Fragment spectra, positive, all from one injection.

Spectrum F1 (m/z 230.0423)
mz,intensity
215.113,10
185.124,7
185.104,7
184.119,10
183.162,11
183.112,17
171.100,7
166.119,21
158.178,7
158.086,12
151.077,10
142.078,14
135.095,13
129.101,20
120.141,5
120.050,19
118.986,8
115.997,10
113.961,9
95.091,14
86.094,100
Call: Ion formula C10H9NNaO4+; adduct and structure open. This ion alone may not settle the call. Some main peaks are unassigned, so the spectrum may be mixed. Retention time: 41 s.

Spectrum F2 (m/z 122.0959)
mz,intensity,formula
122.097,31,precursor
112.039,7,
105.069,100,C8H9+ loss of NH3
94.064,10,C6H8N+ loss of C2H4
79.048,7,
Call: Ion formula probably C8H12N+. Retention time: 41 s.

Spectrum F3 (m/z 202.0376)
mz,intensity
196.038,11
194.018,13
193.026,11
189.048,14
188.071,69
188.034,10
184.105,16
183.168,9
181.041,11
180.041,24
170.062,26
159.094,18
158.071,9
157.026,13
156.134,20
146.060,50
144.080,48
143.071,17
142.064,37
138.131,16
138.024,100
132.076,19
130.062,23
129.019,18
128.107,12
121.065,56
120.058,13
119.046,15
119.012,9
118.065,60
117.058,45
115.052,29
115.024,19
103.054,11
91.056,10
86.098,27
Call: No annotation. Retention time: 49 s.

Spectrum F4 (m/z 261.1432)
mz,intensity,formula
261.143,29,precursor
244.115,25,
227.011,6,
214.145,17,
214.105,7,C10H16NO4+ loss of CH5NO
210.998,8,
205.973,4,
204.091,8,
198.142,15,
198.110,22,
193.036,9,
184.068,8,
176.988,7,
171.114,4,
167.100,10,
159.089,8,
158.080,7,C7H12NO3+
134.058,12,
133.106,9,
133.088,6,
132.138,6,C7H18NO+
132.101,100,C6H14NO2+
131.862,4,
130.049,38,C5H8NO3+
120.056,8,
119.054,8,
116.071,6,C5H10NO2+
114.050,7,
87.102,10,
86.096,98,C5H12N+
84.082,9,
84.044,34,C4H6NO+
Call: [M+H]+ of C11H20N2O5; a weak lead is gamma-Glutamylleucine, CC(C)CC(NC(=O)CCC(N)C(=O)O)C(=O)O or something close to it. Likely class: Carboxylic acids and derivatives. This scan alone may not settle the call. Retention time: 53 s.
Candidates for C11H20N2O5 [M+H]+, with the chance of each: gamma-Glu-Ile, CCC(C)C(NC(=O)CCC(N)C(=O)O)C(=O)O 0.29; gamma-Glutamylleucine, CC(C)CC(NC(=O)CCC(N)C(=O)O)C(=O)O 0.26; 2-[[(4S)-4-amino-4-carboxybutanoyl]amino]hexanoic acid, CCCCC(NC(=O)CCC(N)C(=O)O)C(=O)O 0.06; not listed 0.39

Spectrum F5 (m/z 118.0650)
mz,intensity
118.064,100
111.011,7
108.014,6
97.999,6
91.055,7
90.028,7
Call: Ion formula C8H8N+; adduct and structure open. Retention time: 54 s.

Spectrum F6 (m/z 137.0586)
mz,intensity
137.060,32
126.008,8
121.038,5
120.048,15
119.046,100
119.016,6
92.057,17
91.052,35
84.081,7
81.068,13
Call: Ion formula probably C8H9O2+. This spectrum alone may not be enough to confirm it. Retention time: 55 s.

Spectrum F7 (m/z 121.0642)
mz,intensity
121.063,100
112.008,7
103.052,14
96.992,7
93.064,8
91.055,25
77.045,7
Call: Ion formula C8H9O+; adduct and structure open. This scan alone may not settle the call. Retention time: 93 s.

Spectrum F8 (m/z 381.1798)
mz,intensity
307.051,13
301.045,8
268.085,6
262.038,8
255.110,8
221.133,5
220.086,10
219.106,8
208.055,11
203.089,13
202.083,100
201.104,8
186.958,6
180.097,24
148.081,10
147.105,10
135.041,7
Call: Ion formula probably C22H25N2O4+. This scan alone may not settle the call. Some main peaks are unassigned, so the spectrum may be mixed. Retention time: 93 s.

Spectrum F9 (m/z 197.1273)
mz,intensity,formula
170.059,6,
161.101,12,
154.140,20,
153.139,100,C9H17N2+ loss of CO2
151.971,9,
137.110,13,
136.112,59,C9H14N+ loss of CH3NO2
135.086,5,
134.990,14,
134.098,10,
126.092,9,C7H12NO+ loss of C3H5NO
94.028,8,C5H4NO+
Call: Ion formula probably C10H17N2O2+. This scan alone may not settle the call. Retention time: 122 s.

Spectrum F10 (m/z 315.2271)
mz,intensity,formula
313.213,6,
304.159,5,
300.136,7,
297.122,5,
285.901,7,
273.152,5,
272.852,7,
272.093,5,
252.164,7,
250.178,4,C15H24NO2+ loss of CH7NO2
222.074,7,
220.009,4,
214.079,8,
198.089,5,
188.053,5,
180.101,3,
180.076,6,
176.994,11,
173.087,5,
169.078,7,
161.155,4,
159.122,13,
159.090,5,C10H11N2+
158.117,100,C8H16NO2+
158.083,5,
155.990,4,
153.058,8,
150.062,9,
149.049,5,
147.099,11,
129.101,5,C6H13N2O+
113.057,9,
102.091,6,C5H12NO+
98.067,6,
97.065,16,C6H9O+
89.059,6,
Call: Ion formula probably C16H31N2O4+. Retention time: 128 s.

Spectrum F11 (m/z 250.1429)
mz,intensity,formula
250.144,100,precursor
248.131,2,
240.156,2,
240.123,4,
233.135,2,
232.134,2,
229.132,2,
223.133,2,C13H19O3+ loss of HCN
218.059,2,
204.043,1,
201.128,1,
195.119,2,
193.080,1,
192.942,1,
191.122,5,
190.158,2,
190.121,26,C12H16NO+ loss of C2H4O2
190.078,2,
185.133,1,
183.123,1,
180.068,1,
173.114,2,
172.110,13,C12H14N+ loss of C2H6O3
164.107,2,C10H14NO+ loss of C4H6O2
164.068,1,
160.114,1,
160.080,1,
147.105,1,
146.094,1,
144.077,2,
141.057,2,
120.044,2,C7H6NO+
119.072,3,C8H9N+•
109.040,1,
86.097,1,C5H12N+
84.079,2,
Call: Ion formula probably C14H20NO3+. Retention time: 131 s.

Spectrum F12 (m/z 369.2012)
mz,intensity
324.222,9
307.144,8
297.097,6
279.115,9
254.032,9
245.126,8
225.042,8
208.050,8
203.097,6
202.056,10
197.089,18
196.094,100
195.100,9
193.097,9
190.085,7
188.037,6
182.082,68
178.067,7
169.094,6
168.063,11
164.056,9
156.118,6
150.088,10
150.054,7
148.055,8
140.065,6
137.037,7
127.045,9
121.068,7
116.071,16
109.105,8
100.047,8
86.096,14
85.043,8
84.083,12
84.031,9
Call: Fragments with one fitting formula: 116.071 C5H10NO2+, 86.096 C5H12N+. Retention time: 137 s.

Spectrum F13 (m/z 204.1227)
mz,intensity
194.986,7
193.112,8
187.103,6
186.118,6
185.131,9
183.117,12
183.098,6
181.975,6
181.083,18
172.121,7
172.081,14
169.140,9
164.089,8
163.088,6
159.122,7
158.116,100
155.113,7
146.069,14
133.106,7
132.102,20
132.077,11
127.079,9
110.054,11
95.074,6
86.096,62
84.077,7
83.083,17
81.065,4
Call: Ion formula C9H18NO4+; adduct and structure open. Retention time: 140 s.

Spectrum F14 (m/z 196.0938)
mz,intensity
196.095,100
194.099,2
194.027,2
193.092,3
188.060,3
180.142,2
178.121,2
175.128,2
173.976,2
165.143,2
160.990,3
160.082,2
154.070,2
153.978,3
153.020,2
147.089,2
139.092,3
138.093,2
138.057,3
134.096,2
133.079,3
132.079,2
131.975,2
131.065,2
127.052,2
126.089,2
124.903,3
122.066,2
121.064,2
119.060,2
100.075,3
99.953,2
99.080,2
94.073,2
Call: Ion formula probably C8H15NNaO3+. This ion alone may not settle the call. Retention time: 142 s.

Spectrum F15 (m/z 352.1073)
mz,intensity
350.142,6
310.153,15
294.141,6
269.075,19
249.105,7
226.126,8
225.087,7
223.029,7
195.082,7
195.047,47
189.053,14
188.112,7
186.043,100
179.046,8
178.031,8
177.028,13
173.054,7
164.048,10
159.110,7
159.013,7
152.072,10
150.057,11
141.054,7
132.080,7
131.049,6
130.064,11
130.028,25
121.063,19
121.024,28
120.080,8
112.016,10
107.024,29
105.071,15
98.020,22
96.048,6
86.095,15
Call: Fragments with one fitting formula: 132.080 C9H10N+, 86.095 C5H12N+. Commonly read as 86.095 (leucine or isoleucine immonium), though other structures fit. Retention time: 144 s.

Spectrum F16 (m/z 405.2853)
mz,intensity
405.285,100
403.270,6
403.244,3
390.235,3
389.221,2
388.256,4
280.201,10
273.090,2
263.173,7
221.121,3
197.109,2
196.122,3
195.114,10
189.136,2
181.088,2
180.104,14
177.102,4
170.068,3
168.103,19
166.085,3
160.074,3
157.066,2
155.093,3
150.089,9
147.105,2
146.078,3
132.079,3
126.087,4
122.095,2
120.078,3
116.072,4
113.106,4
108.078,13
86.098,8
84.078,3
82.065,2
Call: Neutral losses: NH3 to 388.256. Fragments with one fitting formula: 122.095 C8H12N+, 113.106 C6H13N2+, 82.065 C5H8N+. Retention time: 148 s.

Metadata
Species: Homo sapiens
Instrument: maXis
Method: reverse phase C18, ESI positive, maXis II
Material: feces
Extract: methanol-water (1:1)
Clinical group: healthy
Dataset: twin study
Keywords: fecal, NAFLD, twins
